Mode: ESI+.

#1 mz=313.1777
81.0702 8 C6H9+; 83.0858 6 C6H11+; 93.0700 6 C7H9+; 95.0856 9 C7H11+; 97.1013 8 C7H13+; 107.0857 8 C8H11+; 109.1013 7 C8H13+; 121.1012 5; 125.0964 9 C8H13O+ loss of C10H13NaO2; 133.1012 6 C10H13+ loss of C8H13NaO3; 135.1171 5 C10H15+ loss of C8H11NaO3; 147.1169 5 C11H15+ loss of C7H11NaO3; 165.1274 5 C11H17O+ loss of C7H9NaO2; 189.1120 5; 263.1644 6 C16H23O3+ loss of C2H3Na; 277.2166 17; 295.2266 15; 313.1779 100 C18H26NaO3+ (precursor)
Best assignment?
The ion is C18H26NaO3+. This ion alone may not settle the call. Elutes at 554 s.

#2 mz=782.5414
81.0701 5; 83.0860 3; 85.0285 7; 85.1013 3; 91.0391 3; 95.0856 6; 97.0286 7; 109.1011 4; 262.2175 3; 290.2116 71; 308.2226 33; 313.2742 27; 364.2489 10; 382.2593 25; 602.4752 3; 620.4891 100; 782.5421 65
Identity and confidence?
Neutral losses: C6H10O5 to 620.4891. By mass alone: 97.0286 C5H5O2+, 95.0856 C7H11+, 85.0285 C4H5O2+. Formula: undetermined. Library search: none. Elutes at 555 s.

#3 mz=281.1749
81.0701 16 C6H9+; 83.0857 10 C6H11+ loss of C10H14O4; 95.0856 22 C7H11+ loss of C9H14O4; 107.0856 13 C8H11+ loss of C8H14O4; 109.1012 20 C8H13+ loss of C8H12O4; 119.0858 13 C9H11+ loss of C7H14O4; 121.1012 14; 123.1169 10 C9H15+ loss of C7H10O4; 133.1013 13 C10H13+ loss of C6H12O4; 135.1170 9 C10H15+ loss of C6H10O4; 137.0962 9 C9H13O+ loss of C7H12O3; 147.1170 13 C11H15+ loss of C5H10O4; 165.1277 12 C11H17O+ loss of C5H8O3; 217.1954 13; 221.1536 12 C14H21O2+ loss of C2H4O2; 235.2060 22; 249.1486 25 C15H21O3+ loss of CH4O; 263.2008 100
Best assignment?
The ion is C16H25O4+. Elutes at 558 s.

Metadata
Source given for the study: environmental samples
Method: laboratory 1
Material: algae extract 45% in marine DOM
Extract: PPL solid-phase extraction
Project: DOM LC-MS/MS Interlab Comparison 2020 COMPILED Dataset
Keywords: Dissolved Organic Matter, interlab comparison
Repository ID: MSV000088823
